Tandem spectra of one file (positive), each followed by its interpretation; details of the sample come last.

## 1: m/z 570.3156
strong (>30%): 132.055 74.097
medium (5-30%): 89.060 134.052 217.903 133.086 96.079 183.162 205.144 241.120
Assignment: Fragments with one fitting formula: 133.086 C6H13O3+, 89.060 C4H9O2+, 74.097 C4H12N+. Commonly read as 133.086 (polyethylene glycol unit), 89.060 (polyethylene glycol unit), though other structures fit. Retention 354 s.

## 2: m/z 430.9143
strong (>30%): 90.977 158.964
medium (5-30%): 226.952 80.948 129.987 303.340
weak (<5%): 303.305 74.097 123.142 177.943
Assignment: Probably not a sample metabolite as such: salt cluster ion, C6H6O12Na7+. Confidence 0.84. Retention 369 s.

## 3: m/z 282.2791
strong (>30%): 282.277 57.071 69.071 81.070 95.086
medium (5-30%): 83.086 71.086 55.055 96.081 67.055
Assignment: Fragments with one fitting formula: 96.081 C6H10N+, 95.086 C7H11+, 83.086 C6H11+, 81.070 C6H9+, 71.086 C5H11+. Retention 320 s.

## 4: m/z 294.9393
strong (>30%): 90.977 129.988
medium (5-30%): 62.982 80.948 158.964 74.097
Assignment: Likely inorganic or metal-containing ion. Confidence 0.80. Retention 368 s.

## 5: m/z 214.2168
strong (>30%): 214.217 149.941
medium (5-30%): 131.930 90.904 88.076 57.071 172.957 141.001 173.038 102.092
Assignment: Likely formula C13H27NO ([M+H]+, ion C13H28NO+). Retention 307 s.

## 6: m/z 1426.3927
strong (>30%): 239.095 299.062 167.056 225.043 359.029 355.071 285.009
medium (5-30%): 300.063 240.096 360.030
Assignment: Likely siloxane background ion. Confidence 0.95. Retention 375 s.

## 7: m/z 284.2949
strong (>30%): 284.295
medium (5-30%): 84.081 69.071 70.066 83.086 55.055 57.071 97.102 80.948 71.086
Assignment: Likely formula C18H37NO ([M+H]+, ion C18H38NO+). Confidence 0.90. Retention 362 s.
Peaks: 55.055 = C4H7+ | 57.071 = C4H9+ | 69.071 = C5H9+ | 70.066 = C4H8N+ | 71.086 = C5H11+ | 83.086 = C6H11+ | 84.081 = C5H10N+ | 97.102 = C7H13+ | 284.295 = C18H38NO+ (precursor)
Candidates for C18H37NO [M+H]+, with the chance of each: N-octadecylidenehydroxylamine, CCCCCCCCCCCCCCCCCC=NO 18% | not listed 82%

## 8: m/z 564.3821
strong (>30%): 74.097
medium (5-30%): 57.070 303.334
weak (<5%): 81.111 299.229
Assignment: Fragments with one fitting formula: 74.097 C4H12N+, 57.070 C4H9+. Retention 355 s.

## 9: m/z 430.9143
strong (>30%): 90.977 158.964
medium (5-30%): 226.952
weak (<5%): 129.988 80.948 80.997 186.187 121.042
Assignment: Probably not a sample metabolite as such: salt cluster ion, C6H6O12Na7+. Confidence 0.84. Retention 374 s.

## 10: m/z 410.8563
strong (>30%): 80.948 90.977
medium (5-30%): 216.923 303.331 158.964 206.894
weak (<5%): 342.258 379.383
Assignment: Likely inorganic or metal-containing ion. Confidence 0.80. Retention 379 s.

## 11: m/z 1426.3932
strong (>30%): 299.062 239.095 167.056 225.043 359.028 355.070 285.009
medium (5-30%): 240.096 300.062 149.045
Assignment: Likely siloxane background ion. Confidence 0.95. Retention 370 s.

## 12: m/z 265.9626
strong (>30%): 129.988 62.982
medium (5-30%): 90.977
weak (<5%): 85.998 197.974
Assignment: Likely inorganic or metal-containing ion. Confidence 0.80. Retention 374 s.

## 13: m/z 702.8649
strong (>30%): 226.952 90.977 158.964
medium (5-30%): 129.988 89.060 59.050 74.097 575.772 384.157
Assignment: Fragments with one fitting formula: 89.060 C4H9O2+, 74.097 C4H12N+. Retention 376 s.

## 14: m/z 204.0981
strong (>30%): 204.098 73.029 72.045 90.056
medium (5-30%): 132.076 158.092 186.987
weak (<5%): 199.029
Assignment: Ion formula probably C7H14N3O4+. Confidence 0.82. Retention 378 s.
Peaks: 72.045 = C3H6NO+ | 73.029 = C3H5O2+ | 90.056 = C3H8NO2+ | 132.076 = C4H10N3O2+ | 158.092 = C6H12N3O2+ | 204.098 = C7H14N3O4+ (precursor)

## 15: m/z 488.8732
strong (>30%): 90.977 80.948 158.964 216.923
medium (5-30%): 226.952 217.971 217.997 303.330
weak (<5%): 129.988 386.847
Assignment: Likely inorganic or metal-containing ion. Confidence 0.80. Retention 377 s.

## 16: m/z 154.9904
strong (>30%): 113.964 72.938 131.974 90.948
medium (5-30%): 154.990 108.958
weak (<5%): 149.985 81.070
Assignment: Likely inorganic or metal-containing ion. Confidence 0.80. Retention 309 s.

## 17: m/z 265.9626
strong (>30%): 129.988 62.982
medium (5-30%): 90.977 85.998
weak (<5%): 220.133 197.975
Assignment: Likely inorganic or metal-containing ion. Confidence 0.80. Retention 379 s.

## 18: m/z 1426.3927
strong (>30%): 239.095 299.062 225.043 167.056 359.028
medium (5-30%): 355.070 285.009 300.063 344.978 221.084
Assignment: Likely siloxane background ion. Confidence 0.95. Retention 365 s.

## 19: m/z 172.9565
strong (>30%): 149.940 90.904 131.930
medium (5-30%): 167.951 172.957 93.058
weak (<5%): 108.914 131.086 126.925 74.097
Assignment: Likely inorganic or metal-containing ion. Confidence 0.80. Retention 317 s.

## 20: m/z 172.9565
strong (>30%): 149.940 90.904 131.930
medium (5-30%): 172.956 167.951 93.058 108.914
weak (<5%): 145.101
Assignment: Likely inorganic or metal-containing ion. Confidence 0.80. Retention 310 s.

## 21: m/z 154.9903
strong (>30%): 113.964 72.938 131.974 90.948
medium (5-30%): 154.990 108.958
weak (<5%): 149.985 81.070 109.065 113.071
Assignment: Likely inorganic or metal-containing ion. Confidence 0.80. Retention 315 s.

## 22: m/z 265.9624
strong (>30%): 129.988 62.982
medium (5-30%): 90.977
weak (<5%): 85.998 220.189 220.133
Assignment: Likely inorganic or metal-containing ion. Confidence 0.80. Retention 368 s.

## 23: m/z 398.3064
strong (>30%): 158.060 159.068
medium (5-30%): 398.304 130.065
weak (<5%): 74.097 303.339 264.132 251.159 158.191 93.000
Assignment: Ion formula probably C26H40NO2+. Confidence 0.60. Retention 355 s.
Peaks: 74.097 = C4H12N+ | 130.065 = C9H8N+ | 158.060 = C10H8NO+ | 159.068 = C10H9NO+• | 398.304 = C26H40NO2+ (precursor)
Candidates for C26H39NO2 [M+H]+, with the chance of each: CCCCCCCCCCCCCCCC(=O)OCc1ccc2cccnc2c1 (in silico) 5% | quinolin-4-ylmethyl hexadecanoate, CCCCCCCCCCCCCCCC(=O)OCc1ccnc2ccccc12 5% | not listed 90%

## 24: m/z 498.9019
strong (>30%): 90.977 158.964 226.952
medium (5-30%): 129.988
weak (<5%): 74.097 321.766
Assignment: Probably not a sample metabolite as such: salt cluster ion, C7H3O10F6Na6+. Confidence 0.96. Retention 377 s.

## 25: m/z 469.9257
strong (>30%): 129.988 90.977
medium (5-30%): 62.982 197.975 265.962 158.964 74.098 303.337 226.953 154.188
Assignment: Likely inorganic or metal-containing ion. Confidence 0.80. Retention 376 s.

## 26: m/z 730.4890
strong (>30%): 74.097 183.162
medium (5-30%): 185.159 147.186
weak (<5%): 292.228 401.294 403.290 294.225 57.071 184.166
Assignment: Candidate ion formulas, none certain: C42H68NO9+ (64% of fragment height). The first would be C42H67NO9 as [M+H]+. If C42H68NO9+: fragments: 292.228 C18H30NO2+, 74.097 C4H12N+. Retention 342 s.

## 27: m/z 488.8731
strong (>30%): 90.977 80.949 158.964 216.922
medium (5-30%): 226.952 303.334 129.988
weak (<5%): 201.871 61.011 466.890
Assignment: Likely inorganic or metal-containing ion. Confidence 0.80. Retention 371 s.

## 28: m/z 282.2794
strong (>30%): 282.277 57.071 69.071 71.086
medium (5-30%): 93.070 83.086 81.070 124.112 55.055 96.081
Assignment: Fragments with one fitting formula: 124.112 C8H14N+, 96.081 C6H10N+, 83.086 C6H11+, 81.070 C6H9+. Retention 314 s.

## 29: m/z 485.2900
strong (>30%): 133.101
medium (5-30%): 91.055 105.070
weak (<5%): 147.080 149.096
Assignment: Likely CCCc1ccc(C2OC(C(O)CO)C3OC(c4ccc(CCC)cc4)OC(CCC)C3O2)cc1 (C29H40O6, [M+H]+). Confidence 0.87. Retention 327 s.
Peaks: 91.055 = C7H7+ benzyl/tropylium | 105.070 = C8H9+ | 133.101 = C10H13+
Candidates for C29H40O6 [M+H]+, with the chance of each: CCCc1ccc(C2OC(C(O)CO)C3OC(c4ccc(CCC)cc4)OC(CCC)C3O2)cc1 87% | not listed 13%

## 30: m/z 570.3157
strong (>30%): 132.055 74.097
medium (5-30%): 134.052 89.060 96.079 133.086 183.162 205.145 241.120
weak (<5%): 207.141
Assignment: Fragments with one fitting formula: 133.086 C6H13O3+, 89.060 C4H9O2+. Commonly read as 89.060 (polyethylene glycol unit), though other structures fit. Retention 343 s.

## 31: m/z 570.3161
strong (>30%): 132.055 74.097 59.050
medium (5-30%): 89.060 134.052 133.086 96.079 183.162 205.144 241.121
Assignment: Fragments with one fitting formula: 133.086 C6H13O3+, 89.060 C4H9O2+. Commonly read as 133.086 (polyethylene glycol unit), 89.060 (polyethylene glycol unit), though other structures fit. Retention 330 s.

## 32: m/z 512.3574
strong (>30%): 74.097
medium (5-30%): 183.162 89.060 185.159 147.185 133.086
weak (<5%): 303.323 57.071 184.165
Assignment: Fragments with one fitting formula: 133.086 C6H13O3+, 89.060 C4H9O2+. Retention 352 s.

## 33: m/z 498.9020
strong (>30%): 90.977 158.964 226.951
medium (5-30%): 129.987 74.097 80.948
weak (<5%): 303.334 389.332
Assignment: Probably not a sample metabolite as such: salt cluster ion, C7H3O10F6Na6+. Confidence 0.96. Retention 371 s.

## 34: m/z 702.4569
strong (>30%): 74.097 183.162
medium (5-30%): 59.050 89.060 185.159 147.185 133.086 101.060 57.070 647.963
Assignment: Fragments with one fitting formula: 133.086 C6H13O3+, 101.060 C5H9O2+, 89.060 C4H9O2+. Retention 349 s.

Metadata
Source: Bacillus subtilis
Treatment: asulam
Project: ChemProp2-Xenobiotic Metabolism
Repository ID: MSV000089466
